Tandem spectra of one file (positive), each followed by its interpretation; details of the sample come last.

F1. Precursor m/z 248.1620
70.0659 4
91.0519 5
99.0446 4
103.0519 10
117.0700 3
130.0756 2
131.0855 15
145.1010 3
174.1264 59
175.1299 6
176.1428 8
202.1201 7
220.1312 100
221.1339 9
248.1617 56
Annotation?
Mass differences fit C2H4 to 220.1312. Formula candidates: C15H22NO2+, score 0.68. The first would be C15H21NO2 as [M+H]+. Assuming C15H22NO2+: main product ions: 220.1312 C13H18NO2+, 202.1201 C13H16NO+, 174.1264 C12H16N+. RT = 3.4 min

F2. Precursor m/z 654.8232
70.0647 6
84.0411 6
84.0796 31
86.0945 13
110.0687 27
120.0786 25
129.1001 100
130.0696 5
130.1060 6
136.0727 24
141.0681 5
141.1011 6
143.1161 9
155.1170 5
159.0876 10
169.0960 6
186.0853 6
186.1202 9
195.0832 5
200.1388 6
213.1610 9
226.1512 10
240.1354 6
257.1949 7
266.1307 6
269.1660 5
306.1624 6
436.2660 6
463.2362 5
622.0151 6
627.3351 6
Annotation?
By mass alone: 155.1170 C8H15N2O+, 141.1011 C7H13N2O+, 141.0681 C11H9+, 84.0796 C5H10N+, 70.0647 C4H8N+. Often a marker: 84.0796 (lysine or pipecolate immonium); isomers are possible. RT = 3.7 min

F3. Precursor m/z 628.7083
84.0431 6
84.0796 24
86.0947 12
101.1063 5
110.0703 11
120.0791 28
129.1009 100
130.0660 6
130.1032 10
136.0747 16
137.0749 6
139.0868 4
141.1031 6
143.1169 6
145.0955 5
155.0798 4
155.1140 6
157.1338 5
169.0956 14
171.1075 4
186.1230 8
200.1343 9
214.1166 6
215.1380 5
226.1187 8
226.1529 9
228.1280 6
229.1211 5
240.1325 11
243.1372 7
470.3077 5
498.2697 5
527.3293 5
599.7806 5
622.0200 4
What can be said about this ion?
By mass alone: 169.0956 C8H13N2O2+, 143.1169 C7H15N2O+, 110.0703 C5H8N3+, 101.1063 C5H13N2+, 84.0796 C5H10N+, 84.0431 C4H6NO+. Often a marker: 84.0796 (lysine or pipecolate immonium); isomers are possible. RT = 3.7 min

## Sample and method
Organism or sample type: Homo sapiens
Mass spectrometer: impact
Clinical group: inflammatory bowel disease
Material: intestinal biopsy
MassIVE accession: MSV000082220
